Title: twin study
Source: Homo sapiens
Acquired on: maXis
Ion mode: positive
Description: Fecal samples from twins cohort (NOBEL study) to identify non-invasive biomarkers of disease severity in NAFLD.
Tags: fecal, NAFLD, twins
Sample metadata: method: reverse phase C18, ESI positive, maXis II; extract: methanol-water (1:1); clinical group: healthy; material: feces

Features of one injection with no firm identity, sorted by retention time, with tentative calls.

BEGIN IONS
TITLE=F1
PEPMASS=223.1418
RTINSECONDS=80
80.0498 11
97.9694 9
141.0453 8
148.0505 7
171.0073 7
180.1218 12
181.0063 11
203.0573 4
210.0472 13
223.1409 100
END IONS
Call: Ion formula probably C10H20N2NaO2+. Another ion of the same compound would help confirm this.

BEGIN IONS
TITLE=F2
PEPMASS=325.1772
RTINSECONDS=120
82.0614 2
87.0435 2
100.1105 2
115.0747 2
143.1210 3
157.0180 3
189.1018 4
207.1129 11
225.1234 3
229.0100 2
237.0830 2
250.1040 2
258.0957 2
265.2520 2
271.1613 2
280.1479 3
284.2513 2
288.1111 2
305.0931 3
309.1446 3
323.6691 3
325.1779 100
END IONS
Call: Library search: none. No formula scored well. Low-mass fragments fit 87.0435 C4H7O2+.

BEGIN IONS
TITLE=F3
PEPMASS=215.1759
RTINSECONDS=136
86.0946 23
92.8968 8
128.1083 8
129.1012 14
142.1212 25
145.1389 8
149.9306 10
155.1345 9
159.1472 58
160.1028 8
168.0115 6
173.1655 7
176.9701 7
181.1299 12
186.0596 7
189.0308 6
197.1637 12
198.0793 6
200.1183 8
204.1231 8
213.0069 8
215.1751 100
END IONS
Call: Likely formula C11H22N2O2 ([M+H]+, ion C11H23N2O2+).

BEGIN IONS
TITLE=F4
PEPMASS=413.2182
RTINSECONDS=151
86.0988 3
88.0392 4
130.0659 16
143.0718 8
144.0778 15
155.0546 3
166.0798 5
167.0806 13 C8H11N2O2+
170.0623 3
171.0899 5
172.1018 20
183.0872 6 C7H11N4O2+
187.1233 100 C12H15N2+
188.1261 16
253.0967 13 C15H13N2O2+
254.1009 6
282.1473 4
298.1597 16
339.1066 4
361.1569 5
371.1345 4
413.2163 8 C22H29N4O4+ precursor
END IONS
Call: Likely formula C22H28N4O4 ([M+H]+, ion C22H29N4O4+). Confidence 0.80.

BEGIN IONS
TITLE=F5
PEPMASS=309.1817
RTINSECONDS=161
83.0841 24
112.0741 5
124.0740 5
126.0892 40
127.0956 5
130.0700 5
138.0903 5 C8H12NO+
155.0533 4
166.0859 36 C9H12NO2+
167.0894 9
168.0614 3
184.0983 4
191.0833 13
193.0811 3
258.1414 4
265.1931 3
290.1375 4
291.1710 100 C16H23N2O3+ (H2O lost)
292.1305 4
292.1749 29
293.0619 4
293.1698 4
END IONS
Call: Likely formula C16H24N2O4 ([M+H]+, ion C16H25N2O4+). This scan alone may not settle the call. Confidence 0.70.
Structure candidates for C16H24N2O4 [M+H]+, most likely first: C=CCC(CC=C)(C(=O)O)C(=O)NC(=O)NC1CCCCC1 0.12; not listed 0.88

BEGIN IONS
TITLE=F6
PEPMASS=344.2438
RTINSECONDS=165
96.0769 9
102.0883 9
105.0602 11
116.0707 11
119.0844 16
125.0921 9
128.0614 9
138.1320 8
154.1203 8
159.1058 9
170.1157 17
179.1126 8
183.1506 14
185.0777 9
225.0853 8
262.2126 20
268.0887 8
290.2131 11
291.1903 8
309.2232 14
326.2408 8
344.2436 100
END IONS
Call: Ion formula probably C18H34NO5+. This scan alone may not settle the call.

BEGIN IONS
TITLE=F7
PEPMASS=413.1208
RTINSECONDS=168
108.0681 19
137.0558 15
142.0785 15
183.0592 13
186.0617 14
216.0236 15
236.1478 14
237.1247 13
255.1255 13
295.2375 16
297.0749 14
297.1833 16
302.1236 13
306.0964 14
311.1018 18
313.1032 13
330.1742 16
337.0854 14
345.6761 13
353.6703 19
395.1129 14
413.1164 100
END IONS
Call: The ion is C20H22NaO8+. Another ion of the same compound would help confirm this. Some main peaks are unassigned, so the spectrum may be mixed.

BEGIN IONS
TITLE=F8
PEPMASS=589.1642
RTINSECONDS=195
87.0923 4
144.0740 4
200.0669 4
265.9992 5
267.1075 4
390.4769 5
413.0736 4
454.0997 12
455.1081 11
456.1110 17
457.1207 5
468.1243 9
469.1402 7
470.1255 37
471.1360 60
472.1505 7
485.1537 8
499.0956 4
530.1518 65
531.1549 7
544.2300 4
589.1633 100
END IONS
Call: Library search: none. No formula scored well. Low-mass fragments fit 87.0923 C4H11N2+.

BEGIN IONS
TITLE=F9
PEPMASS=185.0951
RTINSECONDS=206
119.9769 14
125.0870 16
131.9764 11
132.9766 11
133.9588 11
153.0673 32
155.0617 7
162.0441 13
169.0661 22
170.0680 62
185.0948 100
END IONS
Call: The ion is C13H13O+. May be an in-source fragment. Some main peaks are unassigned, so the spectrum may be mixed.

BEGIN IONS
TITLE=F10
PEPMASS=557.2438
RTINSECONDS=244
91.0553 9 C4H8FO+
109.0419 24
119.0910 11
237.0960 11
249.0916 9
264.0799 11
274.0988 9
278.1356 23
280.1506 12
281.1356 9 C15H21O5+
292.0734 26
294.1273 13
294.1487 10
308.1441 44
358.1811 9
422.1433 11
436.1822 17 C30H25FO2+•
437.1871 9
438.2068 100
439.2166 14
440.2226 11
557.2429 39 C33H34FN2O5+ precursor
END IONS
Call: Ion formula probably C33H34FN2O5+. Another ion of the same compound would help confirm this. Confidence 0.83.

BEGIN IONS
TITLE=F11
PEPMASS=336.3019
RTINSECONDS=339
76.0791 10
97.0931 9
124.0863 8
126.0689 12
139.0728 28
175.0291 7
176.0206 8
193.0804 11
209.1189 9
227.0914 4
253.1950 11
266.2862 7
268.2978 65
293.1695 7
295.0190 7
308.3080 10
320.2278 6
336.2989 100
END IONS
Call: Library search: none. Tentative formulas, best first: C20H38N3O+ 0.10.

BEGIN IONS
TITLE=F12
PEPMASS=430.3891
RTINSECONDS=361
311.2938 69 C20H39O2+
312.2990 13
430.3893 100 C25H52NO4+ precursor
END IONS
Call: [M]+ of C25H52NO4; a weak lead is bis(2-hydroxyethyl)-methyl-(2-octadecanoyloxyethyl)azanium, CCCCCCCCCCCCCCCCCC(=O)OCC[N+](C)(CCO)CCO or something close to it. Confidence 0.62.
Structure candidates, most likely first: bis(2-hydroxyethyl)-methyl-(2-octadecanoyloxyethyl)azanium, CCCCCCCCCCCCCCCCCC(=O)OCC[N+](C)(CCO)CCO as [M]+ 0.62; 2-(2-prop-2-enoxyethoxy)ethyl octadecanoate, C=CCOCCOCCOC(=O)CCCCCCCCCCCCCCCCC as [M+NH4]+ 0.04; 2-[2-[2-(methylamino)ethoxy]ethoxy]ethyl octadecanoate, CCCCCCCCCCCCCCCCCC(=O)OCCOCCOCCNC as [M+H]+ 0.03; not listed 0.31

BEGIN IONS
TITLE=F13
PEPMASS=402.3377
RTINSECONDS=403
91.0528 3
93.0659 5
103.0572 6
111.1125 4
112.1202 4
120.0766 5
121.0641 100 C8H9O+
122.0683 17
125.1329 6 C9H17+
135.9977 4
138.0619 3
138.0919 51
139.0930 9
147.1163 4 C11H15+
166.0841 4
172.9901 4
173.1294 7
177.0886 4
220.1353 6
308.0862 4
400.2794 5
402.3358 73 C26H44NO2+ precursor
END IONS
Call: The ion is C26H44NO2+. This scan alone may not settle the call. Confidence 0.97.
